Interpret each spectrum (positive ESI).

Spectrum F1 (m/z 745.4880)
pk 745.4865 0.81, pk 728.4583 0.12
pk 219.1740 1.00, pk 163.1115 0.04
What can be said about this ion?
[M+NH4]+ of C44H61N3O6; best candidate, uncertain: CC(C)(C)c1cc(Cn2c(=O)n(Cc3cc(C(C)(C)C)c(O)c(C(C)(C)C)c3)c(=O)n(Cc3cc(C(C)(C)C)c(O)c(C(C)(C)C)c3)c2=O)ccc1O. Confidence 0.67. RT 4.3 min.
Peak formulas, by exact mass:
  745.4865 precursor
  728.4583 C44H62N3O6+ loss of NH3
  219.1740 C15H23O+
  163.1115 C11H15O+
Ranked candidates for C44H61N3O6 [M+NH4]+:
  CC(C)(C)c1cc(Cn2c(=O)n(Cc3cc(C(C)(C)C)c(O)c(C(C)(C)C)c3)c(=O)n(Cc3cc(C(C)(C)C)c(O)c(C(C)(C)C)c3)c2=O)ccc1O 67%
  something else 33%

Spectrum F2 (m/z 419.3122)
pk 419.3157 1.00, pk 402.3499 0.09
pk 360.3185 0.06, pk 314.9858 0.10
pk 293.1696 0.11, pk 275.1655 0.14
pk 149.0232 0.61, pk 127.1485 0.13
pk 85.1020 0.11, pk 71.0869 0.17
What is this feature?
Likely formula C26H42O4 ([M+H]+, ion C26H43O4+). This scan alone may not settle the call. Confidence 0.89. RT 4.5 min.
Peak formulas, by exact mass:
  419.3157 precursor
  275.1655 C17H23O3+
  149.0232 C8H5O3+
  127.1485 C9H19+
  85.1020 C6H13+
Ranked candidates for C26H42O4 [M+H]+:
  Diisononyl phthalate, CC(C)CCCCCCOC(=O)c1ccccc1C(=O)OCCCCCCC(C)C 10%
  Bis(3,5,5-trimethylhexyl) phthalate, CC(CCOC(=O)c1ccccc1C(=O)OCCC(C)CC(C)(C)C)CC(C)(C)C 7%
  bis(4,6-dimethylheptyl) benzene-1,2-dicarboxylate, CC(C)CC(C)CCCOC(=O)c1ccccc1C(=O)OCCCC(C)CC(C)C 6%
  bis(4,5,5-trimethylhexyl) benzene-1,2-dicarboxylate, CC(CCCOC(=O)c1ccccc1C(=O)OCCCC(C)C(C)(C)C)C(C)(C)C 4%
  something else 73%

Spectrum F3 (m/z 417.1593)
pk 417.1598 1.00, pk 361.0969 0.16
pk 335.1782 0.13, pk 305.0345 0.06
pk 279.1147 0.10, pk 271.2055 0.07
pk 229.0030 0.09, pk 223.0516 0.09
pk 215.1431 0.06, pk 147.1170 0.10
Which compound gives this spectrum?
Likely CC(C)(C)c1ccc(OP2OCC3(COP(O)OC3)CO2)c(C(C)(C)C)c1 (C19H30O6P2, [M+H]+). Confidence 0.79. RT 4.7 min.
Peak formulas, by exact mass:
  417.1598 precursor
  361.0969 C15H23O6P2+ loss of C4H8
  335.1782 C19H28O3P+ loss of H3O3P
  305.0345 C11H15O6P2+
  279.1147 C15H20O3P+
  229.0030 C5H11O6P2+ from *OP1OCC2(COP(O)OC2)CO1
  223.0516 C11H12O3P+
  215.1431 C15H19O+
  147.1170 C11H15+
Ranked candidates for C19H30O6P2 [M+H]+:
  CC(C)(C)c1ccc(OP2OCC3(COP(O)OC3)CO2)c(C(C)(C)C)c1 79%
  something else 21%

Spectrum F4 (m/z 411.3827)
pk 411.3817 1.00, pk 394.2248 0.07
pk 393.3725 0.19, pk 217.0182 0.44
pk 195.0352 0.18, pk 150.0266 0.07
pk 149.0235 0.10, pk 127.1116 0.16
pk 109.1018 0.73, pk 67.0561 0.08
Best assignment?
Ion formula probably C26H51O3+. Confidence 0.58. RT 4.7 min.
Peak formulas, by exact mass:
  411.3817 precursor
  393.3725 C26H49O2+ loss of H2O
  127.1116 C8H15O+
  109.1018 C8H13+

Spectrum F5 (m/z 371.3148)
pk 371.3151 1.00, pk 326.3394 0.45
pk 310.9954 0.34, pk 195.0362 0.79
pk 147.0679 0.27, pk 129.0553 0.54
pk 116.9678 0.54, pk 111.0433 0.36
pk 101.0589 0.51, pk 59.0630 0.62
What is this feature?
Ion formula C22H43O4+; adduct and structure open. This scan alone may not settle the call. RT 4.3 min.

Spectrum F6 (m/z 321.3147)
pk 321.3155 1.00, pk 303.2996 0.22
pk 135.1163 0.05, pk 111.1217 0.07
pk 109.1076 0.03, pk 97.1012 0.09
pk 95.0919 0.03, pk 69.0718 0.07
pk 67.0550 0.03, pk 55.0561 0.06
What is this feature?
Ion formula probably C22H41O+. This scan alone may not settle the call. RT 4.6 min.

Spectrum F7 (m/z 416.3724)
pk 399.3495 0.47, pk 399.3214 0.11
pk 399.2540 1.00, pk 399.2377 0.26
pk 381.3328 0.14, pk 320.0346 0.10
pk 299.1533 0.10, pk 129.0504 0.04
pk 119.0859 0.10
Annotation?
Mass differences fit NH3 to 399.3495. Small ions: 119.0859 C9H11+. RT 4.3 min.

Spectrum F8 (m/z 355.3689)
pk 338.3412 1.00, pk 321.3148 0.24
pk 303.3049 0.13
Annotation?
Ion formula probably C22H47N2O+. Confidence 0.81. RT 4.6 min.
Peak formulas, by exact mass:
  338.3412 C22H44NO+ loss of NH3

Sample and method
Species: Homo sapiens
Method: positive mode
Clinical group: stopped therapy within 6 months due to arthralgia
Treatment: before aromatase inhibitor therapy
Time: baseline
Material: serum
Dataset: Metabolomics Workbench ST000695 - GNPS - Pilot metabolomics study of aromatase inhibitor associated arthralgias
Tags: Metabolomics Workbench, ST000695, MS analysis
